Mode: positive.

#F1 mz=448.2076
# major [25-100%]
359.1604 [C19H23N2O5+ (C3H7NO2 lost)]
# minor [0-25%]
120.0808; 138.0914; 140.0706 [C7H10NO2+]; 166.0864 [C9H12NO2+]; 186.0762 [C8H12NO4+]; 187.0602 [C8H11O5+]; 212.0918 [C10H14NO4+]; 263.1392 [C14H19N2O3+]; 272.1494 [C13H22NO5+]; 306.1425; 360.1638; 404.1794
ID: Ion C22H30N3O7+, likely [M+H]+ of C22H29N3O7; structure open. Retention 203 s.

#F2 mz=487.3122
# major [25-100%]
129.1022; 182.1176 [C10H16NO2+]; 225.1234 [C11H17N2O3+]; 228.1232 [C11H18NO4+]; 244.0817 [C10H14NO6+]; 260.1970 [C12H26N3O3+]; 356.2180 [C17H30N3O5+]; 487.3134 [precursor]
# minor [0-25%]
120.0808; 130.0863 [C6H12NO2+]; 132.1020 [C6H14NO2+]; 147.1128 [C6H15N2O2+]; 180.0655 [C9H10NO3+]; 198.0762 [C9H12NO4+]; 212.0919 [C10H14NO4+]; 226.1269; 243.1339 [C11H19N2O4+]; 245.1860 [C12H25N2O3+]; 293.1863 [C16H25N2O3+]; 338.2074 [C17H28N3O4+]; 341.2071 [C17H29N2O5+]; 374.2291 [C17H32N3O6+]
ID: Ion C23H43N4O7+, likely [M+H]+ of C23H42N4O7; structure open. Retention 203 s.

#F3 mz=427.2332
# major [25-100%]
210.0762 [C10H12NO4+]; 323.1603
# minor [0-25%]
120.0808; 164.1435; 166.0863 [C9H12NO2+]; 167.0897; 167.1544 [C10H19N2+]; 183.1493; 195.1493 [C11H19N2O+]; 211.0797; 217.0973 [C12H13N2O2+]; 223.1443 [C12H19N2O2+]; 235.1078 [C12H15N2O3+]; 279.1703 [C15H23N2O3+]; 324.1638; 330.1813 [C18H24N3O3+ (C5H7NO lost)]; 338.2442; 427.2337 [precursor]
ID: Ion formula probably C23H31N4O4+. A better scan would help confirm this. Retention 204 s.

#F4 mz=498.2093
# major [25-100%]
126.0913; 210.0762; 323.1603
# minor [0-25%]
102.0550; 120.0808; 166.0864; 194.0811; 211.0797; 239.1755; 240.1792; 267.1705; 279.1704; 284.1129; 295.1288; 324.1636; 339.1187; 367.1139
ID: By mass alone: 126.0913 C7H12NO+. Candidate ion formulas, none certain: C22H32N3O10+ (score 0.14, explains 94%). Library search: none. Retention 206 s.

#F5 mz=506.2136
# major [25-100%]
263.1392 [C14H19N2O3+]; 359.1604 [C19H23N2O5+]
# minor [0-25%]
102.0550 [C4H8NO2+]; 120.0808; 138.0914; 152.0708; 166.0864 [C9H12NO2+]; 180.0656 [C9H10NO3+]; 184.0970 [C9H14NO3+]; 198.0761 [C9H12NO4+]; 211.1078 [C10H15N2O3+]; 212.0918 [C10H14NO4+]; 226.0713; 229.1549; 244.0818 [C10H14NO6+]; 279.1341 [C14H19N2O4+]; 325.1760 [C16H25N2O5+]; 360.1637; 375.1555 [C19H23N2O6+]
ID: Ion C24H32N3O9+, likely [M+H]+ of C24H31N3O9; structure open. Retention 207 s.

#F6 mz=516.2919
# major [25-100%]
189.0758 [C8H13O5+]; 212.0918 [C10H14NO4+]; 286.1286 [C13H20NO6+]; 367.1864 [C18H27N2O6+]
# minor [0-25%]
175.1190; 215.1391 [C10H19N2O3+]; 229.1548 [C11H21N2O3+]; 240.1232 [C12H18NO4+]; 258.1336 [C12H20NO5+]; 265.1549 [C14H21N2O3+]; 268.1181 [C13H18NO5+]; 284.1129; 287.1320; 293.1497 [C15H21N2O4+]; 298.1291; 311.1603 [C15H23N2O5+]; 339.1917 [C17H27N2O5+]; 368.1902; 370.1286; 385.1969 [C18H29N2O7+]; 424.2445 [C21H34N3O6+ (C3H8O3 lost)]; 498.2811 [C24H40N3O8+ (H2O lost)]
ID: Ion C24H42N3O9+, likely [M+H]+ of C24H41N3O9; structure open. Retention 208 s.

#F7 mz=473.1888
# major [25-100%]
326.1211 [C13H21NNaO7+]; 473.1897 [precursor]
# minor [0-25%]
116.0706; 120.0807; 126.0913 [C7H12NO+]; 129.1023; 132.1019; 184.0968; 212.0918 [C10H14NO4+]; 213.1236; 214.1075 [C10H16NO4+]; 228.1232 [C11H18NO4+]; 229.1548 [C11H21N2O3+]; 256.1180 [C12H18NO5+]; 284.1131 [C13H18NO6+]; 285.1175; 308.1107 [C13H19NNaO6+]; 327.1250
ID: Ion C22H30N2NaO8+, likely [M+Na]+ of C22H30N2O8; structure open. Another ion of the same compound would help confirm this. Retention 209 s.

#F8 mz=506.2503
# major [25-100%]
120.0809; 212.0919 [C10H14NO4+]; 229.1185 [C10H17N2O4+]; 229.1549 [C11H21N2O3+]; 235.1080 [C12H15N2O3+]; 263.1027 [C13H15N2O4+]; 348.1922 [C18H26N3O4+]; 359.1605 [C19H23N2O5+]; 375.1556 [C19H23N2O6+]
# minor [0-25%]
136.0758 [C8H10NO+]; 182.1176 [C10H16NO2+]; 184.0971 [C9H14NO3+]; 228.1234 [C11H18NO4+]; 244.0815 [C10H14NO6+]; 245.1131 [C10H17N2O5+]; 262.0747 [C16H10N2O2+•]; 279.1339 [C14H19N2O4+]; 279.1699 [C15H23N2O3+]; 325.1756 [C16H25N2O5+]; 330.1816 [C18H24N3O3+]; 341.1341 [C15H21N2O7+]; 376.1870 [C19H26N3O5+]
ID: Ion formula probably C25H36N3O8+. A better scan would help confirm this. Retention 212 s.

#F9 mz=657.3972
# major [25-100%]
263.1393 [C14H19N2O3+]; 360.1921 [C19H26N3O4+]
# minor [0-25%]
195.1129; 197.1286 [C10H17N2O2+]; 199.1442 [C10H19N2O2+]; 361.1954; 459.2604
ID: [M+H]+ of C34H52N6O7; probably CC(C)C(N)C(=O)NC(C(=O)NC(C(=O)N1CCCC1C(=O)N1CCCC1C(=O)NC(Cc1ccccc1)C(=O)O)C(C)C)C(C)C or a near isomer. Class: Polypeptides. Retention 213 s.
Structure candidates for C34H52N6O7 [M+H]+, most likely first: CC(C)C(N)C(=O)NC(C(=O)NC(C(=O)N1CCCC1C(=O)N1CCCC1C(=O)NC(Cc1ccccc1)C(=O)O)C(C)C)C(C)C, p=0.72; none of these, p=0.28

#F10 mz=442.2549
# major [25-100%]
120.0809; 212.0919 [C10H14NO4+]; 229.1549 [C11H21N2O3+]; 311.1603 [C15H23N2O5+]
# minor [0-25%]
116.0707 [C5H10NO2+]; 136.0758 [C8H10NO+]; 165.0548 [C9H9O3+]; 182.0814 [C9H12NO3+]; 182.1177 [C10H16NO2+]; 184.0969 [C9H14NO3+]; 186.1125 [C9H16NO3+]; 213.0954; 214.1074 [C10H16NO4+]; 215.1392 [C10H19N2O3+]; 216.1021 [C13H14NO2+]; 228.1234 [C11H18NO4+]; 230.1584; 234.1127 [C13H16NO3+]; 236.0895; 312.1635; 327.1917 [C16H27N2O5+]; 399.1530
ID: Ion C21H36N3O7+, likely [M+H]+ of C21H35N3O7; structure open. Retention 213 s.

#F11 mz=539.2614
# major [25-100%]
212.0919 [C10H14NO4+]; 228.1232 [C11H18NO4+]; 295.1292; 408.2130 [C20H30N3O6+]; 425.1895; 495.2710 [C26H35N6O4+ (CO2 lost)]
# minor [0-25%]
120.0807; 129.1024; 136.0757 [C8H10NO+]; 141.1025 [C7H13N2O+]; 183.1243 [C8H15N4O+]; 213.1237 [C10H17N2O3+]; 229.1552 [C11H21N2O3+]; 265.1549 [C14H21N2O3+]; 323.1240; 325.1760 [C16H25N2O5+]; 339.1707 [C20H23N2O3+]; 348.2037 [C17H26N5O3+]; 376.1364 [C17H20N4O6+•]; 424.2426; 478.2433 [C26H32N5O4+ (CH3NO2 lost)]; 496.2747
ID: Ion C27H35N6O6+, likely [M+H]+ of C27H34N6O6; structure open. Retention 214 s.

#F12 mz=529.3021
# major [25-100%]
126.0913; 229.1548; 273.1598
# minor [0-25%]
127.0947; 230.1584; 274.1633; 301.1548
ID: By mass alone: 126.0913 C7H12NO+. Candidate ion formulas, none certain: C28H41N4O6+ (score 0.19, explains 91%). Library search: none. Retention 214 s.

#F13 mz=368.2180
# major [25-100%]
150.1278 [C10H16N+]; 324.2283 [C17H30N3O3+ (CO2 lost)]
# minor [0-25%]
129.1022; 148.1120; 151.1311; 193.1335; 196.1332 [C11H18NO2+]; 197.1648 [C11H21N2O+]; 211.1442 [C11H19N2O2+]; 306.2177 [C17H28N3O2+ (CH2O3 lost)]; 307.2020 [C17H27N2O3+ (CH3NO2 lost)]; 325.2317
ID: Ion formula probably C18H30N3O5+. Another ion of the same compound would help confirm this. Retention 215 s.

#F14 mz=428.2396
# major [25-100%]
215.1392 [C10H19N2O3+]; 268.0817 [C12H14NO6+]; 311.1602 [C15H23N2O5+]
# minor [0-25%]
168.1020 [C9H14NO2+]; 212.0918 [C10H14NO4+]; 214.1075 [C10H16NO4+]; 222.1125 [C12H16NO3+]; 224.0919 [C11H14NO4+]; 225.0953; 240.1230 [C12H18NO4+]; 266.1024 [C13H16NO5+]; 269.0851; 269.1130 [C12H17N2O5+]; 282.1346; 284.1131 [C13H18NO6+]; 312.1638; 336.1444 [C17H22NO6+ (C3H12N2O lost)]; 365.1712 [C18H25N2O6+ (C2H9NO lost)]; 367.1871 [C18H27N2O6+ (C2H7NO lost)]; 383.1814 [C18H27N2O7+ (C2H7N lost)]; 384.1844; 400.2232
ID: Ion C20H34N3O7+, likely [M+H]+ of C20H33N3O7; structure open. A better scan would help confirm this. Retention 217 s.

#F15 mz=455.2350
# major [25-100%]
342.1525 [C14H25NNaO7+]; 455.2367 [precursor]
# minor [0-25%]
116.0705 [C5H10NO2+]; 120.0807; 129.1022; 136.0759 [C8H10NO+]; 166.0862 [C9H12NO2+]; 183.1493 [C10H19N2O+]; 189.0758 [C8H13O5+]; 190.0791; 210.0762 [C10H12NO4+]; 211.1441 [C11H19N2O2+]; 229.1547 [C11H21N2O3+]; 245.1858 [C12H25N2O3+]; 296.1482 [C13H23NNaO5+]; 307.1648; 309.1438; 324.2285; 342.2382; 355.1651; 408.2291; 415.1173
ID: Ion C20H36N2NaO8+, likely [M+Na]+ of C20H36N2O8; structure open. Another ion of the same compound would help confirm this. Retention 218 s.

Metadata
Organism or sample type: Bacillus sp. YR335
MS platform: Q Exactive
Study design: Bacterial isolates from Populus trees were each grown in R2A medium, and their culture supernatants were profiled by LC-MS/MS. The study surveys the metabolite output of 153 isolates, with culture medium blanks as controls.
This injection: method: C18 reverse phase, positive mode, Q Exactive; strain: Bacillus sp. YR335; medium: R2A; extract: methanol-water (1:1); material: culture supernatant
Project: Populus trees 153 microbial isolates
